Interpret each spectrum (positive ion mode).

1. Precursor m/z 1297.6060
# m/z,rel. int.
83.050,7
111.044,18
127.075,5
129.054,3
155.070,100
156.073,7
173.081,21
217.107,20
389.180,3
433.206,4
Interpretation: Best ion formula, uncertain: C60H97O30+. RT = 6.2 min.
Annotated peaks: m/z 83.050 C5H7O+ | m/z 111.044 C6H7O2+ | m/z 127.075 C7H11O2+ | m/z 173.081 C8H13O4+ | m/z 217.107 C10H17O5+

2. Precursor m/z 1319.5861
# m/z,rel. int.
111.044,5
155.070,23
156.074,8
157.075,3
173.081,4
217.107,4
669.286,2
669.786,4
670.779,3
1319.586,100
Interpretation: C60H96NaO30+; most likely C30H48O15 as [2M+Na]+. No structure assigned. Class: Carboxylic acids and derivatives. This ion alone may not settle the call. RT = 6.2 min.
Annotated peaks: m/z 111.044 C6H7O2+ | m/z 173.081 C8H13O4+ | m/z 1319.586 C60H96NaO30+ precursor

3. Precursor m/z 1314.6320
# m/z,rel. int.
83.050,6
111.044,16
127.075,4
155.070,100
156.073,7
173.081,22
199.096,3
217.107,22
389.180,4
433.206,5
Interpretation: C60H100NO30+; most likely C30H48O15 as [2M+NH4]+. No structure assigned. Class: Carboxylic acids and derivatives. This ion alone may not settle the call. RT = 6.2 min.
Annotated peaks: m/z 83.050 C5H7O+ | m/z 111.044 C6H7O2+ | m/z 127.075 C7H11O2+ | m/z 173.081 C8H13O4+ | m/z 217.107 C10H17O5+ | m/z 389.180 C18H29O9+

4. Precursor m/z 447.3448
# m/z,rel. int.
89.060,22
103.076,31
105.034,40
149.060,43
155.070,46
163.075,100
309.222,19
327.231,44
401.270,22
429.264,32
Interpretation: Best ion formula, uncertain: C28H47O4+. This scan alone may not settle the call. RT = 6.3 min.
Annotated peaks: m/z 103.076 C5H11O2+ | m/z 105.034 C7H5O+ | m/z 149.060 C9H9O2+ | m/z 163.075 C10H11O2+

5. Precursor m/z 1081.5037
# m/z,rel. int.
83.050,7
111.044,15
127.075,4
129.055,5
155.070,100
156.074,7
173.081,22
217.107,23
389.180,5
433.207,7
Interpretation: Best ion formula, uncertain: C50H81O25+. RT = 6.3 min.
Annotated peaks: m/z 83.050 C5H7O+ | m/z 111.044 C6H7O2+ | m/z 127.075 C7H11O2+ | m/z 129.055 C6H9O3+ | m/z 173.081 C8H13O4+ | m/z 217.107 C10H17O5+ | m/z 389.180 C18H29O9+ | m/z 433.207 C20H33O10+

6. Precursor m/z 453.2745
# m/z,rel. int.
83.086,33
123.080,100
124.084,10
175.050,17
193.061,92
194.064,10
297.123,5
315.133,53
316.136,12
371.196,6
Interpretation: Best ion formula, uncertain: C27H37N2O4+. RT = 6.3 min.
Annotated peaks: m/z 83.086 C6H11+ | m/z 123.080 C8H11O+ | m/z 175.050 C9H7N2O2+ | m/z 193.061 C9H9N2O3+ | m/z 297.123 C17H17N2O3+ | m/z 315.133 C17H19N2O4+ | m/z 371.196 C21H27N2O4+

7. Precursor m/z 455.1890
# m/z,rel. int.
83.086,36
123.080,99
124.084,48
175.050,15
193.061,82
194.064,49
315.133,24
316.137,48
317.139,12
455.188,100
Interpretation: Ion formula C20H32NaO10+; adduct and structure open. This ion alone may not settle the call. RT = 6.3 min

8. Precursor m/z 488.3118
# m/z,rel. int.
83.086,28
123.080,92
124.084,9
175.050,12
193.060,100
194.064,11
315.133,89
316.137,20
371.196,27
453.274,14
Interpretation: C27H42N3O5+; most likely C27H38N2O5 as [M+NH4]+. No structure assigned. RT = 6.4 min.
Annotated peaks: m/z 83.086 C6H11+ | m/z 123.080 C8H11O+ | m/z 175.050 C9H7N2O2+ | m/z 193.060 C9H9N2O3+ | m/z 315.133 C17H19N2O4+ | m/z 371.196 C21H27N2O4+ | m/z 453.274 C27H37N2O4+

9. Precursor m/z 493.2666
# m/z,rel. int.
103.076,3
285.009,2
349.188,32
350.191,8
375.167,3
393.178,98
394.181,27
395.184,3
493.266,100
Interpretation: C27H38N2NaO5+; most likely C27H38N2O5 as [M+Na]+. No structure assigned. This ion alone may not settle the call. RT = 6.4 min.
Annotated peaks: m/z 393.178 C21H26N2NaO4+ | m/z 493.266 C27H38N2NaO5+ precursor

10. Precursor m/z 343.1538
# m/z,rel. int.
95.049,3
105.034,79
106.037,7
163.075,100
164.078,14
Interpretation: Tentatively Di(propylene glycol) dibenzoate, CC(COCC(C)OC(=O)c1ccccc1)OC(=O)c1ccccc1 (C20H22O5, [M+H]+). Class: Benzene and substituted derivatives. RT = 6.4 min.
Candidates for C20H22O5 [M+H]+, with the chance of each: Di(propylene glycol) dibenzoate, CC(COCC(C)OC(=O)c1ccccc1)OC(=O)c1ccccc1 (0.61) | 2-(2-benzoyloxypropoxy)propyl benzoate, CC(COC(=O)c1ccccc1)OCC(C)OC(=O)c1ccccc1 (0.11) | 3-(3-benzoyloxypropoxy)propyl benzoate, O=C(OCCCOCCCOC(=O)c1ccccc1)c1ccccc1 (0.10) | 2-(1-benzoyloxypropan-2-yloxy)propyl benzoate, CC(COC(=O)c1ccccc1)OC(C)COC(=O)c1ccccc1 (0.09) | other (0.09)
Annotated peaks: m/z 105.034 C7H5O+ | m/z 163.075 C10H11O2+

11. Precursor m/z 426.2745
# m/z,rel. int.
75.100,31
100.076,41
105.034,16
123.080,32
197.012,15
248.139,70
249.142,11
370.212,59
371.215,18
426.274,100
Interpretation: Best ion formula, uncertain: C25H36N3O3+. RT = 6.4 min.
Annotated peaks: m/z 100.076 C5H10NO+ | m/z 105.034 C7H5O+ | m/z 123.080 C8H11O+ | m/z 248.139 C13H18N3O2+ | m/z 370.212 C21H28N3O3+ | m/z 426.274 C25H36N3O3+ precursor

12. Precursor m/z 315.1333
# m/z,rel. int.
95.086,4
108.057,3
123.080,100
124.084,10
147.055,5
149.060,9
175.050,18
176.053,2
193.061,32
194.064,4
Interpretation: Best ion formula, uncertain: C17H19N2O4+. RT = 6.4 min.
Annotated peaks: m/z 123.080 C8H11O+ | m/z 147.055 C8H7N2O+ | m/z 149.060 C9H9O2+ | m/z 175.050 C9H7N2O2+ | m/z 193.061 C9H9N2O3+

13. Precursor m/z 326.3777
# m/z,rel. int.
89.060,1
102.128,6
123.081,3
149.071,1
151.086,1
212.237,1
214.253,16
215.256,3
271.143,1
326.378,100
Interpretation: Best ion formula, uncertain: C22H48N+. RT = 6.4 min.
Annotated peaks: m/z 102.128 C6H16N+ | m/z 214.253 C14H32N+ | m/z 326.378 C22H48N+ precursor

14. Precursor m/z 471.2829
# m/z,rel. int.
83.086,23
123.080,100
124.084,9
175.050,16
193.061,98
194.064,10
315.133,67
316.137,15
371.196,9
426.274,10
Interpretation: Best ion formula, uncertain: C27H39N2O5+. RT = 6.4 min.
Annotated peaks: m/z 83.086 C6H11+ | m/z 123.080 C8H11O+ | m/z 175.050 C9H7N2O2+ | m/z 193.061 C9H9N2O3+ | m/z 315.133 C17H19N2O4+ | m/z 371.196 C21H27N2O4+

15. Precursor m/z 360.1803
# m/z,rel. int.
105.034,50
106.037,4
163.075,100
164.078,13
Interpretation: Tentatively Di(propylene glycol) dibenzoate, CC(COCC(C)OC(=O)c1ccccc1)OC(=O)c1ccccc1 (C20H22O5, [M+NH4]+). Class: Benzene and substituted derivatives. RT = 6.4 min.
Candidates for C20H22O5 [M+NH4]+, with the chance of each: Di(propylene glycol) dibenzoate, CC(COCC(C)OC(=O)c1ccccc1)OC(=O)c1ccccc1 (0.63) | 2-(2-benzoyloxypropoxy)propyl benzoate, CC(COC(=O)c1ccccc1)OCC(C)OC(=O)c1ccccc1 (0.14) | 2-(1-benzoyloxypropan-2-yloxy)propyl benzoate, CC(COC(=O)c1ccccc1)OC(C)COC(=O)c1ccccc1 (0.06) | 3-(3-benzoyloxypropoxy)propyl benzoate, O=C(OCCCOCCCOC(=O)c1ccccc1)c1ccccc1 (0.04) | other (0.13)
Annotated peaks: m/z 105.034 C7H5O+ | m/z 163.075 C10H11O2+

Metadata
Organism or sample type: Homo sapiens
Instrument: Q Exactive
Study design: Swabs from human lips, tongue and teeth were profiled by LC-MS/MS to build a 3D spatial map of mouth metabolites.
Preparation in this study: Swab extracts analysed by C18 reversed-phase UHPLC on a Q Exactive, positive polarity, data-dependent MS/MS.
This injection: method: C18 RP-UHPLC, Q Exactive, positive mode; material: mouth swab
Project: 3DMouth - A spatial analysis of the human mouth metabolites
